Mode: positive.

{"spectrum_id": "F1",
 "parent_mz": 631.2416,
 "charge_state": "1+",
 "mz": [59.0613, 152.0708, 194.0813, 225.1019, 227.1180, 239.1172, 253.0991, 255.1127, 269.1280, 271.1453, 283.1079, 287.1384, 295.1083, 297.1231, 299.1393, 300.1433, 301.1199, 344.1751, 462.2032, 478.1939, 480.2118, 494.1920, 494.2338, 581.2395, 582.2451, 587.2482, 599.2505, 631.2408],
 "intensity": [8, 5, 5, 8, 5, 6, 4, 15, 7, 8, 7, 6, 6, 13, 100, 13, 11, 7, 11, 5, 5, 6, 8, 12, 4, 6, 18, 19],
 "label": ["C2H7N2+", "C8H10NO2+", "C10H12NO3+", "", "C14H15N2O+", "", "C15H13N2O2+", "C15H15N2O2+", "", "C16H19N2O2+", "C16H15N2O3+", "", "C17H15N2O3+", "C17H17N2O3+", "C17H19N2O3+", "", "C16H17N2O4+", "", "C26H28N3O5+", "", "", "C26H28N3O7+", "C32H32NO4+", "", "", "", "", "C33H35N4O9+ (precursor)"]}
Assignment: C33H35N4O9+; most likely C33H34N4O9 as [M+H]+. No structure assigned. Class: Tetrapyrroles and derivatives. Observed at 50 s.

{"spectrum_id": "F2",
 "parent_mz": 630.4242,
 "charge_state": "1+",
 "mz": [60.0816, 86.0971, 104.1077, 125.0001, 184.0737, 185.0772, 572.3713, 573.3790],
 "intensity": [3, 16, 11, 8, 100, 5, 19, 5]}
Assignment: Small ions: 104.1077 C5H14NO+, 86.0971 C5H12N+. Observed at 91 s.

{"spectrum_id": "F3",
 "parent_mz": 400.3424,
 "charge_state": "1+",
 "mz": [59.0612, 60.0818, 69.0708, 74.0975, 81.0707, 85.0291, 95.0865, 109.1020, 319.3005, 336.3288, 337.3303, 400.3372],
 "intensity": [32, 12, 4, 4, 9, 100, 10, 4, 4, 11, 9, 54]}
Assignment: Neutral losses: CH2O2 + H2O to 336.3288. Small ions: 95.0865 C7H11+, 85.0291 C4H5O2+, 81.0707 C6H9+, 60.0818 C3H10N+, 59.0612 C2H7N2+. Observed at 96 s.

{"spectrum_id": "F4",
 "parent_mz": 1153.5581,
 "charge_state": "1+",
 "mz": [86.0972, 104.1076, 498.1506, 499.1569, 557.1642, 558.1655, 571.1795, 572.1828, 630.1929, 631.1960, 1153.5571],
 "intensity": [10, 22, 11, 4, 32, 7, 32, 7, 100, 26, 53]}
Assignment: Small ions: 104.1076 C5H14NO+, 86.0972 C5H12N+. Observed at 128 s.

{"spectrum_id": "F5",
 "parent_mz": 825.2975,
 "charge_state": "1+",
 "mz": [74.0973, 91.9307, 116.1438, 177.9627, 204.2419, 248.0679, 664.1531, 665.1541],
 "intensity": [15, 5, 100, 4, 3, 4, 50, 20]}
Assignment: Small ions: 116.1438 C7H18N+, 74.0973 C4H12N+. Observed at 167 s.

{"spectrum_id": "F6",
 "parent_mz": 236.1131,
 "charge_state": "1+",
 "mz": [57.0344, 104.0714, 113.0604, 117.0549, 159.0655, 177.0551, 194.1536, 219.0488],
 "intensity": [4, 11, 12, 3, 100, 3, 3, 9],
 "label": ["", "", "C6H9O2+", "", "C7H11O4+ (C2H7NO2 lost)", "", "", ""]}
Assignment: [M+NH4]+ of C9H14O6; probably triacetin, CC(=O)OCC(COC(C)=O)OC(C)=O or a near isomer. Observed at 168 s.
Candidates for C9H14O6 [M+NH4]+, with the chance of each: 0.42 triacetin, CC(=O)OCC(COC(C)=O)OC(C)=O; 0.04 1,1-diacetyloxypropan-2-yl acetate, CC(=O)OC(C)C(OC(C)=O)OC(C)=O; 0.54 something else

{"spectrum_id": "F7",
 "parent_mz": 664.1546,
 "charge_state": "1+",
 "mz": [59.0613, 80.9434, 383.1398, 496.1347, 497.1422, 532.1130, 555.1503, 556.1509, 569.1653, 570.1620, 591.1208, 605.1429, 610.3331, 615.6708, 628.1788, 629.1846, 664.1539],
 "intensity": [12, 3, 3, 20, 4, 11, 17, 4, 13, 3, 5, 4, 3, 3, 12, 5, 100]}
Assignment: Neutral losses: HCl to 628.1788, C5H8O4 to 532.1130. Small ions: 59.0613 C2H7N2+. Observed at 204 s.

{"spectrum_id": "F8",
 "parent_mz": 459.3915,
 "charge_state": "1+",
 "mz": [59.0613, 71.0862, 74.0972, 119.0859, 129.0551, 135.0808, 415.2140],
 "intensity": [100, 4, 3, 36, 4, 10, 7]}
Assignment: Small ions: 119.0859 C9H11+, 59.0613 C2H7N2+. Observed at 206 s.

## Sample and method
Source: Homo sapiens
Preparation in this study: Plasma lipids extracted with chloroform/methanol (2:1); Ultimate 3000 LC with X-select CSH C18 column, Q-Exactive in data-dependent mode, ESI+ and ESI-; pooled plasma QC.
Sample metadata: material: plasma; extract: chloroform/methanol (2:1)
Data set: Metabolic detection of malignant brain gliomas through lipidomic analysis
